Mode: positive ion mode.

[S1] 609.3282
DOMINANT, above 30% of base peak: 180.103 [C10H14NO2+], 303.170 [C17H23N2O3+], 609.329 [C33H45N4O7+ precursor]
INTERMEDIATE, 5-30%: 124.079, 182.078, 287.123 [C12H19N2O6+], 304.173, 305.164 [C20H21N2O+], 311.009, 319.183 [C21H23N2O+], 321.156 [C15H21N4O4+], 326.103 [C18H16NO5+], 339.086 [C19H15O6+], 466.227, 484.239, 591.277, 607.201, 607.277
What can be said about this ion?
Best ion formula, uncertain: C33H45N4O7+. Retention time: 229 s.
Chance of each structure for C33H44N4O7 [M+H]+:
- CCC1=C(C)C(O)(Cc2[nH]c(Cc3[nH]c(C=C4NC(=O)C(C)C4CC)c(C)c3CCC(=O)O)c(CCC(=O)O)c2C)NC1=O (4%)
- CCC1=C(C)C(Cc2[nH]c(Cc3[nH]c(CC4NC(=O)C(C)=C4CCO)c(C)c3CCC(=O)O)c(CCC(=O)O)c2C)NC1=O (4%)
- CCC1C(=O)NC(Cc2[nH]c(Cc3[nH]c(C=C4NC(=O)C(C)C4CC)c(C)c3CCC(=O)O)c(CCC(=O)O)c2C)C1=CO (4%)
- other (88%)

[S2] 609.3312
DOMINANT, above 30% of base peak: 180.103 [C10H14NO2+], 303.170 [C17H23N2O3+], 609.338
INTERMEDIATE, 5-30%: 145.032, 194.047, 225.140 [C15H17N2+], 304.172, 329.163, 343.160 [C14H23N4O6+], 358.189, 359.194, 482.220, 484.248, 485.244, 593.333, 594.311, 607.283, 607.354
Best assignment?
Best ion formula, uncertain: C33H45N4O7+. A better scan would help confirm this. Retention time: 231 s.
Chance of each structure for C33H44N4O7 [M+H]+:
- CCC1=C(C)C(Cc2[nH]c(Cc3[nH]c(CC4NC(=O)C(C)=C4CCO)c(C)c3CCC(=O)O)c(CCC(=O)O)c2C)NC1=O (10%)
- other (90%)

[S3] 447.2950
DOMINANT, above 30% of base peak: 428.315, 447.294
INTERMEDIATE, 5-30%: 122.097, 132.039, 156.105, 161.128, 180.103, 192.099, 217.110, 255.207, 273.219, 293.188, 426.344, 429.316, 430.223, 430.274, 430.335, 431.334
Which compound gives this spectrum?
Best ion formula, uncertain: C21H44NaO8+. This ion alone may not settle the call. Some main peaks are unassigned, so the spectrum may be mixed. Retention time: 232 s.

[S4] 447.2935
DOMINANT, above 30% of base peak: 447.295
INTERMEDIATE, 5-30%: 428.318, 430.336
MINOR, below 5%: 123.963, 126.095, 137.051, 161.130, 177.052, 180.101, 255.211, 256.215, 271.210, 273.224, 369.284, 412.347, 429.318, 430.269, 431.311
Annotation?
Best ion formula, uncertain: C21H44NaO8+. This ion alone may not settle the call. Retention time: 234 s.

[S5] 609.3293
DOMINANT, above 30% of base peak: 180.103 [C10H14NO2+], 303.172
INTERMEDIATE, 5-30%: 126.097, 181.107, 182.082 [C9H12NO3+], 287.139 [C16H19N2O3+], 304.169 [C21H22NO+], 305.188, 317.158, 361.177 [C19H25N2O5+], 484.249 [C31H34NO4+ loss of C2H11N3O3], 485.248 [C30H33N2O4+ loss of C3H12N2O3], 607.321, 609.331 [C33H45N4O7+ precursor]
MINOR, below 5%: 124.079, 138.087 [C3H12N3O3+], 164.074, 318.154 [C14H24NO7+]
Identity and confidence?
Likely formula C33H44N4O7 ([M+H]+, ion C33H45N4O7+). Class: Tetrapyrroles and derivatives. Retention time: 234 s.
Chance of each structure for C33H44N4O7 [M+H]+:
- CCC1=C(C)C(Cc2[nH]c(Cc3[nH]c(CC4NC(=O)C(C)=C4CCO)c(C)c3CCC(=O)O)c(CCC(=O)O)c2C)NC1=O (30%)
- CC=C1C(=O)NC(Cc2[nH]c(Cc3[nH]c(=CC4NC(=O)C(C)C4CC)c(=CO)c3CCC(=O)O)c(CCC(=O)O)c2C)C1C (5%)
- other (65%)

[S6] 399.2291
DOMINANT, above 30% of base peak: 168.103 [C9H14NO2+], 293.186 [C16H25N2O3+ loss of C7H6O], 399.231 [C23H31N2O4+ precursor]
INTERMEDIATE, 5-30%: 107.049 [C7H7O+], 126.093, 133.968, 150.092 [C9H12NO+], 169.107, 274.149, 275.147, 275.177 [C16H23N2O2+ loss of C7H8O2], 294.192
MINOR, below 5%: 109.069, 168.172, 213.157, 214.124 [C14H16NO+ loss of C9H15NO3], 367.122, 369.010
Best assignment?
Likely formula C23H30N2O4 ([M+H]+, ion C23H31N2O4+). Retention time: 234 s.

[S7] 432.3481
DOMINANT, above 30% of base peak: 414.338 [C27H44NO2+ loss of H2O]
INTERMEDIATE, 5-30%: 415.339, 432.346 [C27H46NO3+ precursor]
MINOR, below 5%: 112.074, 126.090, 136.063, 142.119, 178.024, 255.209, 265.105, 273.218, 311.049, 346.110, 385.024, 395.268, 416.335, 427.038, 430.237
What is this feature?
Composition C27H46NO3+; not identified further. A better scan would help confirm this. Retention time: 235 s.

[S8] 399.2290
DOMINANT, above 30% of base peak: 168.103 [C9H14NO2+], 293.187 [C16H25N2O3+ loss of C7H6O], 399.229 [C23H31N2O4+ precursor]
INTERMEDIATE, 5-30%: 107.049 [C7H7O+], 150.095, 274.143 [C16H20NO3+ loss of C7H11NO], 275.153, 275.180 [C21H23+ loss of C2H8N2O4], 294.191, 326.662, 377.013
MINOR, below 5%: 126.091, 180.103 [C10H14NO2+], 233.166, 275.121, 275.218, 339.222, 397.233
What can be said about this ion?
Likely formula C23H30N2O4 ([M+H]+, ion C23H31N2O4+). Retention time: 236 s.

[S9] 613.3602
DOMINANT, above 30% of base peak: 180.103 [C10H14NO2+], 305.188
INTERMEDIATE, 5-30%: 181.106, 306.190, 611.349, 613.362 [C33H49N4O7+ precursor]
MINOR, below 5%: 121.093, 610.321, 611.307
What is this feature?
Best ion formula, uncertain: C33H49N4O7+. Class: Tetrapyrroles and derivatives. Retention time: 236 s.

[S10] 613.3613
DOMINANT, above 30% of base peak: 180.103 [C10H14NO2+]
INTERMEDIATE, 5-30%: 181.106, 305.186 [C17H25N2O3+], 613.355 [C33H49N4O7+ precursor]
MINOR, below 5%: 126.095, 162.092, 177.053, 306.195
Identity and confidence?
Best ion formula, uncertain: C33H49N4O7+. Retention time: 237 s.

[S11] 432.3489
DOMINANT, above 30% of base peak: 414.338 [C27H44NO2+ loss of H2O], 415.340
INTERMEDIATE, 5-30%: 112.081, 255.207, 432.346 [C27H46NO3+ precursor]
MINOR, below 5%: 161.133, 199.152, 273.224 [C19H29O+ loss of C8H17NO2], 274.224, 296.102, 367.177, 414.239, 416.346, 430.231, 430.328
Which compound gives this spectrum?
Composition C27H46NO3+; not identified further. A better scan would help confirm this. Retention time: 237 s.

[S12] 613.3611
DOMINANT, above 30% of base peak: 180.103 [C10H14NO2+]
INTERMEDIATE, 5-30%: 181.106, 305.189 [C22H25O+], 306.191, 611.344, 613.361 [C33H49N4O7+ precursor]
MINOR, below 5%: 126.093, 178.059, 372.193, 416.199, 418.077, 468.254, 481.400, 515.630, 543.168, 594.350, 610.328, 611.281
What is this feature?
Best ion formula, uncertain: C33H49N4O7+. Retention time: 238 s.

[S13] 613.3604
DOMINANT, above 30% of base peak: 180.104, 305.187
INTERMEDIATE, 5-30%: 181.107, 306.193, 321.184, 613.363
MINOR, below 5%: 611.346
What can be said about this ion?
Likely formula C33H48N4O7 ([M+H]+, ion C33H49N4O7+). Retention time: 242 s.

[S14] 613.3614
DOMINANT, above 30% of base peak: 180.103 [C10H14NO2+]
INTERMEDIATE, 5-30%: 181.106, 305.185 [C17H25N2O3+], 613.364 [C33H49N4O7+ precursor]
MINOR, below 5%: 177.053, 306.189
Annotation?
Best ion formula, uncertain: C33H49N4O7+. Retention time: 243 s.

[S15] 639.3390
DOMINANT, above 30% of base peak: 180.103 [C10H14NO2+], 347.162
INTERMEDIATE, 5-30%: 147.049, 168.065 [C8H10NO3+], 181.106, 305.190 [C22H25O+], 332.167 [C22H22NO2+], 344.175 [C22H22N3O+], 345.185 [C24H25O2+], 348.160 [C22H22NO3+], 349.176 [C18H25N2O5+], 468.260 [C24H38NO8+ loss of C10H9N3], 470.283, 593.333 [C33H45N4O6+ loss of CH2O2], 636.344, 637.320, 637.355
MINOR, below 5%: 222.114 [C12H16NO3+]
Best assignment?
Likely formula C34H46N4O8 ([M+H]+, ion C34H47N4O8+). Retention time: 243 s.

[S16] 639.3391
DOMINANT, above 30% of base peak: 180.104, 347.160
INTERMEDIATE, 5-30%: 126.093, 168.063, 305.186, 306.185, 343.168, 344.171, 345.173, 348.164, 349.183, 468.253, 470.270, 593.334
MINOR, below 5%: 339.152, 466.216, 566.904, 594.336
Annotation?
Likely formula C34H46N4O8 ([M+H]+, ion C34H47N4O8+). Retention time: 244 s.

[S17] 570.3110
DOMINANT, above 30% of base peak: 273.223 [C19H29O+], 430.332, 490.352 [C29H48NO5+ loss of SO3], 570.309 [C29H48NO8S+ precursor]
INTERMEDIATE, 5-30%: 161.134, 182.113, 383.290, 412.323, 413.329, 431.340, 472.339, 476.133, 490.301 [C28H44NO4S+ loss of CH4O4], 491.359, 492.359, 510.293 [C27H44NO6S+ loss of C2H4O2], 511.294, 567.365
Annotation?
Best ion formula, uncertain: C29H48NO8S+. Retention time: 245 s.

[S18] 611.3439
DOMINANT, above 30% of base peak: 166.086 [C9H12NO2+], 168.103 [C9H14NO2+], 180.104, 293.190 [C21H25O+], 294.193, 305.187 [C17H25N2O3+], 611.347 [C33H47N4O7+ precursor]
INTERMEDIATE, 5-30%: 150.091 [C9H12NO+], 181.107, 273.157 [C11H21N4O4+], 275.177 [C16H23N2O2+], 291.166 [C11H23N4O5+], 299.140 [C17H19N2O3+], 319.168, 439.669, 472.933, 608.316, 609.322
What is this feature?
Likely formula C33H46N4O7 ([M+H]+, ion C33H47N4O7+). Class: Tetrapyrroles and derivatives. A better scan would help confirm this. Retention time: 246 s.

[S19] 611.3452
DOMINANT, above 30% of base peak: 168.102 [C9H14NO2+], 180.102 [C10H14NO2+], 293.188, 611.341 [C33H47N4O7+ precursor]
INTERMEDIATE, 5-30%: 150.090, 152.068, 233.166 [C14H21N2O+], 275.176 [C16H23N2O2+], 294.192, 295.194, 305.190 [C22H25O+], 554.102, 593.342, 609.324
MINOR, below 5%: 151.091, 181.105, 194.086, 273.157 [C11H21N4O4+]
What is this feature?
Likely formula C33H46N4O7 ([M+H]+, ion C33H47N4O7+). Class: Tetrapyrroles and derivatives. Retention time: 247 s.

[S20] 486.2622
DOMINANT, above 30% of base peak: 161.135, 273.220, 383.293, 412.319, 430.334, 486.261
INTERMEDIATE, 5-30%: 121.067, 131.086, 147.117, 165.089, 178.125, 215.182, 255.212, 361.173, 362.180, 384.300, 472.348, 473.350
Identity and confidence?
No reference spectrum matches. No confident formula. Fragments with one fitting formula: 147.117 C11H15+, 131.086 C10H11+. Retention time: 247 s.

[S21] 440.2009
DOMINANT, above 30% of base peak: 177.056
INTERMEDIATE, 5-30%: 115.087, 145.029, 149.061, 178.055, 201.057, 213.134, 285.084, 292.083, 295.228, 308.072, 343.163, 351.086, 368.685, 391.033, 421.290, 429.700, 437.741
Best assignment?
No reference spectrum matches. No confident formula. Fragments with one fitting formula: 115.087 C5H11N2O+. Retention time: 248 s.

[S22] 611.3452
DOMINANT, above 30% of base peak: 150.094, 168.103 [C9H14NO2+], 180.103 [C10H14NO2+], 275.176 [C16H23N2O2+], 293.188 [C16H25N2O3+], 611.344 [C33H47N4O7+ precursor]
INTERMEDIATE, 5-30%: 108.081 [C7H10N+], 166.091, 169.107, 233.160 [C9H21N4O3+], 276.182 [C13H26NO5+], 291.167 [C11H23N4O5+], 294.190, 305.191 [C22H25O+]
MINOR, below 5%: 122.097 [C8H12N+], 230.162, 593.339, 607.745
What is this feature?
Likely formula C33H46N4O7 ([M+H]+, ion C33H47N4O7+). Class: Tetrapyrroles and derivatives. Retention time: 248 s.

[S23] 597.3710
DOMINANT, above 30% of base peak: 345.182, 470.266, 595.350
INTERMEDIATE, 5-30%: 166.087 [C9H12NO2+], 180.104, 285.163 [C22H21+], 305.188, 306.189, 346.188, 430.271, 431.270 [C28H35N2O2+ loss of C5H14N2O4], 471.270
MINOR, below 5%: 168.104, 178.087, 227.154, 272.154, 303.176, 344.174
What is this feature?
Composition C33H49N4O6+; not identified further. Retention time: 251 s.

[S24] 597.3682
DOMINANT, above 30% of base peak: 345.181 [C19H25N2O4+], 470.266, 595.349
INTERMEDIATE, 5-30%: 166.088, 180.103 [C10H14NO2+], 285.163 [C22H21+], 346.186, 430.265, 471.270
MINOR, below 5%: 126.093 [C7H12NO+], 152.070, 178.086, 272.157, 286.164, 303.173, 305.185, 431.270, 472.272
Which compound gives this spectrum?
Composition C33H49N4O6+; not identified further. Class: Tetrapyrroles and derivatives. Retention time: 253 s.

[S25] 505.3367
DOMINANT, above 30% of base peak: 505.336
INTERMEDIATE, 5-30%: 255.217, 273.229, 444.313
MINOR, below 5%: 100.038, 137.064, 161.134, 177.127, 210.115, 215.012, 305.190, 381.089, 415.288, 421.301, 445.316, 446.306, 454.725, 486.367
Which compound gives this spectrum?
Best ion formula, uncertain: C29H46NO6+. What was isolated is the M+1 isotope of that ion. Retention time: 253 s.

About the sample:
Organism or sample type: Homo sapiens
MS platform: impact
Run details: method: C18 reverse phase, ESI positive, Maxis Impact HD; time: day 0; clinical group: healthy; material: feces; extract: ethanol-water (9:1)
Study: Malawi Legume Study
Tags: Stool, metabolomics
